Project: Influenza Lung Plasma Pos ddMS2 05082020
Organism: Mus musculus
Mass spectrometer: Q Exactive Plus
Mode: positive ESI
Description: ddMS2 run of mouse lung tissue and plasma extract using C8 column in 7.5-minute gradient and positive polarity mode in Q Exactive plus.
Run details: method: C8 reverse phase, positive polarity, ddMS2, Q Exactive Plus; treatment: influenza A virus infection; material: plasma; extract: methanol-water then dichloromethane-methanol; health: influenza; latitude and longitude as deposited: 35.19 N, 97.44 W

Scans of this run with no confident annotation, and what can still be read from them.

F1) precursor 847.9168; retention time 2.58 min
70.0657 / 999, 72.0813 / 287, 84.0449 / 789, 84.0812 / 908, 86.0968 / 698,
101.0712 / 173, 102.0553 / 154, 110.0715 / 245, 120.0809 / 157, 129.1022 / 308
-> Fragments with one fitting formula: 120.0809 C8H10N+, 110.0715 C5H8N3+, 102.0553 C4H8NO2+, 101.0712 C4H9N2O+, 86.0968 C5H12N+, 84.0812 C5H10N+, 84.0449 C4H6NO+, 72.0813 C4H10N+, 70.0657 C4H8N+.

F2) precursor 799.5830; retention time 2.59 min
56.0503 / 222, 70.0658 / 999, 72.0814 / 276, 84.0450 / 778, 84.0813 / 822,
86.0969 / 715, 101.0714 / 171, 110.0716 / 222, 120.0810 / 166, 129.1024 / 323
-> Fragments with one fitting formula: 120.0810 C8H10N+, 110.0716 C5H8N3+, 101.0714 C4H9N2O+, 86.0969 C5H12N+, 84.0813 C5H10N+, 84.0450 C4H6NO+, 72.0814 C4H10N+, 70.0658 C4H8N+, 56.0503 C3H6N+.

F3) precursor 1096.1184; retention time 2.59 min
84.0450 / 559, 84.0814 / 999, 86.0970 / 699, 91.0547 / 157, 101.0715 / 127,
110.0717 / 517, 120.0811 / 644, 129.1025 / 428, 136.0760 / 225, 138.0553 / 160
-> Fragments with one fitting formula: 120.0811 C8H10N+, 110.0717 C5H8N3+, 101.0715 C4H9N2O+, 91.0547 C7H7+, 86.0970 C5H12N+, 84.0814 C5H10N+, 84.0450 C4H6NO+.

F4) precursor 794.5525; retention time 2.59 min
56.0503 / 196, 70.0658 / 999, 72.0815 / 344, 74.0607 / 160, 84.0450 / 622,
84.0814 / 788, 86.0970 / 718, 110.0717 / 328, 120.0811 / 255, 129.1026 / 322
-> Fragments with one fitting formula: 120.0811 C8H10N+, 110.0717 C5H8N3+, 86.0970 C5H12N+, 84.0814 C5H10N+, 84.0450 C4H6NO+, 74.0607 C3H8NO+, 72.0815 C4H10N+, 70.0658 C4H8N+, 56.0503 C3H6N+.

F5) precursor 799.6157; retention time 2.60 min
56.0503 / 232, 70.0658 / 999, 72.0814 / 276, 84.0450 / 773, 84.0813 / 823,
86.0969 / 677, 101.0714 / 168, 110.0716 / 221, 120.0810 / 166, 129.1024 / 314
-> Fragments with one fitting formula: 120.0810 C8H10N+, 110.0716 C5H8N3+, 101.0714 C4H9N2O+, 86.0969 C5H12N+, 84.0813 C5H10N+, 84.0450 C4H6NO+, 72.0814 C4H10N+, 70.0658 C4H8N+, 56.0503 C3H6N+.

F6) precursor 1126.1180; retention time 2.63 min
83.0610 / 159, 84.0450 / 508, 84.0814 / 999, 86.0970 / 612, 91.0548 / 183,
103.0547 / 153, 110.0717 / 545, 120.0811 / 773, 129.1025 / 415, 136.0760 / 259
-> Fragments with one fitting formula: 120.0811 C8H10N+, 110.0717 C5H8N3+, 103.0547 C8H7+, 91.0548 C7H7+, 86.0970 C5H12N+, 84.0814 C5H10N+, 84.0450 C4H6NO+, 83.0610 C4H7N2+.

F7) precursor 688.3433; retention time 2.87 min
67.0550 / 369 [C5H7+], 79.0549 / 349 [C6H7+], 86.0606 / 395 [C4H8NO+], 91.0548 / 455 [C7H7+], 122.0603 / 583 [C7H8NO+],
140.0709 / 342 [C7H10NO2+], 152.0709 / 328 [C8H10NO2+], 188.0920 / 449 [C8H14NO4+], 385.2737 / 999, 604.3043 / 542 [C32H47NO8P+ (CH8O4 lost)]
-> [M+H]+ of C33H54NO12P; a weak lead is CCC=CCC=CCC=CCC=CCC=CCC=CCCC(=O)OC(CO)COP(=O)(O)OCCNCC1(O)OCC(O)C(O)C1O or something close to it. (p = 0.51).
Chance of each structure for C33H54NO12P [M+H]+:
- CCC=CCC=CCC=CCC=CCC=CCC=CCCC(=O)OCC(O)COP(=O)(O)OCCNCC1(O)OCC(O)C(O)C1O (0.30)
- CCC=CCC=CCC=CCC=CCC=CCC=CCCC(=O)OC(CO)COP(=O)(O)OCCNCC1(O)OCC(O)C(O)C1O (0.29)
- something else (0.41)

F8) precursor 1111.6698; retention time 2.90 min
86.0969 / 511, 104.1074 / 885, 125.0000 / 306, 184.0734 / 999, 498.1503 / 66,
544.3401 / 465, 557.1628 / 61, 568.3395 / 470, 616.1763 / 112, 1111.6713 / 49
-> Fragments with one fitting formula: 104.1074 C5H14NO+, 86.0969 C5H12N+.

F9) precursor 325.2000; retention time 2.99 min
57.0707 / 286 [C4H9+], 111.0445 / 199 [C6H7O2+], 153.0547 / 187 [C8H9O3+], 181.1228 / 76 [C11H17O2+], 191.1069 / 126 [C12H15O2+],
209.1173 / 999 [C12H17O3+], 237.1122 / 925 [C13H17O4+ (C5H12O lost)], 269.1384 / 388 [C14H21O5+ (C4H8 lost)], 293.1748 / 155 [C17H25O4+ (CH4O lost)], 325.1998 / 151 [C18H29O5+ precursor]
-> C18H29O5+; most likely C18H28O5 as [M+H]+. No structure assigned. (p = 0.81)

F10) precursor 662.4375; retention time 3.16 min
60.0815 / 67 [C3H10N+], 86.0970 / 328 [C5H12N+], 125.0000 / 216 [C2H6O4P+], 184.0735 / 999 [C5H15NO4P+], 662.4389 / 89 [C34H65NO9P+ precursor]
-> Likely the lipid PS O-28:2 (C34H64NO9P, [M+H]+). (p = 0.72)

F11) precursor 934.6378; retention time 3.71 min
83.0498 / 195 [C5H7O+], 107.0496 / 583 [C7H7O+ hydroxybenzyl], 149.0598 / 172 [C9H9O2+], 163.1119 / 999 [C11H15O+], 219.1745 / 546 [C15H23O+ (piece *Cc1cc(C(C)(C)C)c(O)c(C(C)(C)C)c1)],
415.1747 / 372, 471.2372 / 288, 527.3004 / 337 [C31H43O7+], 581.2371 / 188, 637.2983 / 183
-> [M+NH4]+ of C56H84O10, probably CC(C)(C)c1cc(CCC(=O)OCC(CO)(COC(=O)CCc2cc(C(C)(C)C)c(O)c(C(C)(C)C)c2)COC(=O)CCc2cc(C(C)(C)C)c(O)c(C(C)(C)C)c2)cc(C(C)(C)C)c1O. Likely class: Benzene and substituted derivatives. (p = 0.75).
Chance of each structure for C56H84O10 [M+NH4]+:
- CC(C)(C)c1cc(CCC(=O)OCC(CO)(COC(=O)CCc2cc(C(C)(C)C)c(O)c(C(C)(C)C)c2)COC(=O)CCc2cc(C(C)(C)C)c(O)c(C(C)(C)C)c2)cc(C(C)(C)C)c1O (0.75)
- something else (0.25)

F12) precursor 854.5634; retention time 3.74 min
60.0816 / 51 [C3H10N+], 71.0735 / 50, 86.0971 / 426 [C5H12N+], 98.9846 / 41, 125.0001 / 210,
146.9820 / 75 [C2H5NaO4P+], 184.0737 / 999, 671.4994 / 123, 795.4928 / 81 [C45H73NaO8P+ (C3H9N lost)]
-> Best ion formula, uncertain: C48H82NNaO8P+. Likely class: Glycerophospholipids. Another ion of the same compound would help confirm this. (p = 0.85)

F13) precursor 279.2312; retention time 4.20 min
55.0551 / 50 [C4H7+], 57.0705 / 52 [C4H9+], 67.0549 / 272 [C5H7+], 79.0550 / 132 [C6H7+], 81.0706 / 214 [C6H9+],
93.0702 / 56 [C7H9+], 95.0861 / 65 [C7H11+], 149.0233 / 243, 219.0570 / 89, 279.2321 / 999 [C18H31O2+ precursor]
-> Tentatively the lipid FA 18:2;O (C18H32O3, [M+H-H2O]+). (p = 0.52)

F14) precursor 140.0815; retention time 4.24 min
57.0455 / 122 [C2H5N2+ (C4H5NO lost)], 57.9356 / 72, 58.0295 / 271 [C2H4NO+ (C4H6N2 lost)], 71.0611 / 53 [C3H7N2+ (C3H3NO lost)], 98.0718 / 999 [C4H8N3+ (C2H2O lost)],
99.0558 / 226 [C4H7N2O+ (C2H3N lost)], 116.9722 / 302, 122.0716 / 488 [C6H8N3+ (H2O lost)], 140.0820 / 487 [C6H10N3O+ precursor]
-> C6H10N3O+; most likely C6H9N3O as [M+H]+. No structure assigned. (p = 0.84)

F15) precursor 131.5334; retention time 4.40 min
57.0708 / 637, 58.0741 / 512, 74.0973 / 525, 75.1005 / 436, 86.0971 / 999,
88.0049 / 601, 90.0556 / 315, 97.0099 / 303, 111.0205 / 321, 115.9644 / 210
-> No annotation.
